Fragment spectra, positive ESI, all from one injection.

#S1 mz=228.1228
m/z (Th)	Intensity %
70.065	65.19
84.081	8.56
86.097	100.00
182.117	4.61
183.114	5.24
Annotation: Composition C11H18NO4+; not identified further. A better scan would help confirm this. Confidence 0.97. Elutes at 197 s.
Ranked candidates for C11H19NO5 [M+H-H2O]+: 2-(4-carboxybutanoylamino)-4-methylpentanoic acid, CC(C)CC(NC(=O)CCCC(=O)O)C(=O)O 0.10 | something else 0.90
Fragment ions: 70.065 C4H8N+ | 84.081 C5H10N+ | 86.097 C5H12N+ | 182.117 C10H16NO2+ (CH2O2 lost)

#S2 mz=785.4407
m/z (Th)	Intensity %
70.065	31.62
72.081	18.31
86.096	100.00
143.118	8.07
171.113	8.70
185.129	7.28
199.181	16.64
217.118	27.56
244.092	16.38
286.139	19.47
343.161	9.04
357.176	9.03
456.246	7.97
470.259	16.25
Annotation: Small ions: 171.113 C8H15N2O2+, 143.118 C7H15N2O+, 86.096 C5H12N+, 72.081 C4H10N+, 70.065 C4H8N+. Possible markers: 86.096 (leucine or isoleucine immonium), 70.065 (proline immonium). Elutes at 191 s.

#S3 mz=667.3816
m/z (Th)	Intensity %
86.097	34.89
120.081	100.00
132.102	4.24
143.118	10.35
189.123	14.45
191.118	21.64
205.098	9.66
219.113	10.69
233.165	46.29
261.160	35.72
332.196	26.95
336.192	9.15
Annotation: Small ions: 143.118 C7H15N2O+, 120.081 C8H10N+, 86.097 C5H12N+. Possible markers: 120.081 (phenylalanine immonium), 86.097 (leucine or isoleucine immonium). Elutes at 241 s.

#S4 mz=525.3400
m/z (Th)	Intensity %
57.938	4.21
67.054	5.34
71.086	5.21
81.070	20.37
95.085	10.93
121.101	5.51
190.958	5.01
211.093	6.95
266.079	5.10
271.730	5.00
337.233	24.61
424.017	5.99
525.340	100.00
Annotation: Candidate ion formulas, none certain: C27H50NaO8+ (score 0.29, explains 80%). Small ions: 121.101 C9H13+, 95.085 C7H11+, 81.070 C6H9+, 71.086 C5H11+, 67.054 C5H7+. Elutes at 336 s.

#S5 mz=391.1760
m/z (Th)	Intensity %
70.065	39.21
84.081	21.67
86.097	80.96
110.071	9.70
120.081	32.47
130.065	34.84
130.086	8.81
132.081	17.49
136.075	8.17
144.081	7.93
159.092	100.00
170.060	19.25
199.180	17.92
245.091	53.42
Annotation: [M+H]+ of C22H22N4O3; probably H-trp-trp-oh, NC(Cc1c[nH]c2ccccc12)C(=O)NC(Cc1c[nH]c2ccccc12)C(=O)O or a near isomer. Confidence 0.82. Elutes at 200 s.
Ranked candidates for C22H22N4O3 [M+H]+: H-trp-trp-oh, NC(Cc1c[nH]c2ccccc12)C(=O)NC(Cc1c[nH]c2ccccc12)C(=O)O 0.82 | something else 0.18
Fragment ions: 70.065 C4H8N+ | 84.081 C5H10N+ | 86.097 C5H12N+ | 110.071 C5H8N3+ | 120.081 C8H10N+ | 130.065 C9H8N+ | 130.086 C6H12NO2+ | 132.081 C9H10N+ | 136.075 C8H10NO+ | 144.081 C10H10N+ | 159.092 C10H11N2+ | 170.060 C11H8NO+ | 245.091 C13H13N2O3+

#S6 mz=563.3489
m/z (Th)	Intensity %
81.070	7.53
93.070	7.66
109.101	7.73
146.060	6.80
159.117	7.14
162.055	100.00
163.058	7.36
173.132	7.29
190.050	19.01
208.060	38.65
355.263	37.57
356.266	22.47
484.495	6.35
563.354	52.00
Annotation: Small ions: 173.132 C13H17+, 159.117 C12H15+, 109.101 C8H13+, 93.070 C7H9+, 81.070 C6H9+. Elutes at 337 s.

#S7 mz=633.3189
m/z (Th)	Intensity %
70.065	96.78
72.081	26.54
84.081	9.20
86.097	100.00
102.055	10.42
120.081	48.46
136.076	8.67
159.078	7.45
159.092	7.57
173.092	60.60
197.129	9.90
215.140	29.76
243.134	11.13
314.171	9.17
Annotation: Small ions: 173.092 C7H13N2O3+, 159.092 C10H11N2+, 136.076 C8H10NO+, 120.081 C8H10N+, 102.055 C4H8NO2+, 86.097 C5H12N+, 84.081 C5H10N+, 72.081 C4H10N+, 70.065 C4H8N+. Possible markers: 120.081 (phenylalanine immonium), 86.097 (leucine or isoleucine immonium), 70.065 (proline immonium). Elutes at 188 s.

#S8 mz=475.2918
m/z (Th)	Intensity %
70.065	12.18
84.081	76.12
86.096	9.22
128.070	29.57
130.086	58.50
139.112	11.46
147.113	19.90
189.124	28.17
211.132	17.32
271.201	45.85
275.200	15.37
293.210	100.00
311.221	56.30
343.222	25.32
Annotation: Small ions: 147.113 C6H15N2O2+, 139.112 C9H15O+, 130.086 C6H12NO2+, 128.070 C6H10NO2+, 86.096 C5H12N+, 84.081 C5H10N+, 70.065 C4H8N+. Possible markers: 84.081 (lysine or pipecolate immonium). Elutes at 205 s.

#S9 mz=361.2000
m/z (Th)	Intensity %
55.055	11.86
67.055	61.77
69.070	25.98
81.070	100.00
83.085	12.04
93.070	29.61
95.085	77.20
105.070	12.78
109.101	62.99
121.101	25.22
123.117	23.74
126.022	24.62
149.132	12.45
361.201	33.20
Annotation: Candidate ion formulas, none certain: C21H29O5+ (score 0.77, explains 91%). Assuming C21H29O5+: fragment formulas: 149.132 C11H17+, 123.117 C9H15+, 121.101 C9H13+, 109.101 C8H13+, 105.070 C8H9+, 95.085 C7H11+, 93.070 C7H9+, 83.085 C6H11+, 81.070 C6H9+, 69.070 C5H9+, 67.055 C5H7+, 55.055 C4H7+. Elutes at 291 s.

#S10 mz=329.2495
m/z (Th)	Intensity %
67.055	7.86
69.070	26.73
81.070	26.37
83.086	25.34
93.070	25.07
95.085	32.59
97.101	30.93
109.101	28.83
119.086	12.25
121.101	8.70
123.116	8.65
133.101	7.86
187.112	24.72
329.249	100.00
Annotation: Small ions: 123.116 C9H15+, 121.101 C9H13+, 119.086 C9H11+, 109.101 C8H13+, 97.101 C7H13+, 95.085 C7H11+, 93.070 C7H9+, 83.086 C6H11+, 81.070 C6H9+, 69.070 C5H9+, 67.055 C5H7+. Elutes at 422 s.

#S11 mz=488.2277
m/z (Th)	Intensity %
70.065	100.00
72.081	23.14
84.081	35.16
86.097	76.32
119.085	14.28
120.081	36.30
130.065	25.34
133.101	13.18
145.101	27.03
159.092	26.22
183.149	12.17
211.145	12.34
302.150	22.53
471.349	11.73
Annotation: Small ions: 159.092 C10H11N2+, 145.101 C11H13+, 133.101 C10H13+, 130.065 C9H8N+, 120.081 C8H10N+, 119.085 C9H11+, 86.097 C5H12N+, 84.081 C5H10N+, 72.081 C4H10N+, 70.065 C4H8N+. Possible markers: 159.092 (tryptophan immonium), 130.065 (indole methylene), 120.081 (phenylalanine immonium). Elutes at 220 s.

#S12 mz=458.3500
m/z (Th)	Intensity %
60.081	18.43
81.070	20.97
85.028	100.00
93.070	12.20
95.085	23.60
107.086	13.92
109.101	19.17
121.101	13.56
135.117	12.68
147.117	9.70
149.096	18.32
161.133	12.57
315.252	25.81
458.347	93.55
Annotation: Tentatively the lipid CAR 18:1;O2 (C25H47NO6, [M+H]+). Confidence 0.79. Elutes at 331 s.
Fragment ions: 60.081 C3H10N+ | 81.070 C6H9+ | 85.028 C4H5O2+ | 93.070 C7H9+ | 95.085 C7H11+ | 107.086 C8H11+ | 109.101 C8H13+ | 121.101 C9H13+ | 135.117 C10H15+ | 147.117 C11H15+ | 149.096 C10H13O+ | 161.133 C12H17+ | 315.252 C18H35O4+ | 458.347 C25H48NO6+ (precursor)

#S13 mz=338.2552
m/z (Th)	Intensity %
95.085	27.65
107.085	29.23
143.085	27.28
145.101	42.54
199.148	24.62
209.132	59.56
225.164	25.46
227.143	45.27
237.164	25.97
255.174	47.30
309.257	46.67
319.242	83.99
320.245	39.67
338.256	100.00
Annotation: Best ion formula, uncertain: C24H33O+. What was isolated is the M+1 isotope of that ion. Confidence 0.68. Elutes at 325 s.

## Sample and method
Sample origin: Mus musculus
Acquired on: Q Exactive
Study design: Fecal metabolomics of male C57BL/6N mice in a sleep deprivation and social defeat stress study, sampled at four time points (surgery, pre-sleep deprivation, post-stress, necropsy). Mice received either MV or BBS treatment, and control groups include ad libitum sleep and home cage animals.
Material: stool
Treatment: BBS (control)
Extract: methanol-water (1:1)
Method: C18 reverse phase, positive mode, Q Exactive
Strain: C57BL/6N
Latitude and longitude as deposited: 42.06 N, 87.67 W
Sleep: sleep deprivation
Time: necropsy
Title: ONR Primary - Stool
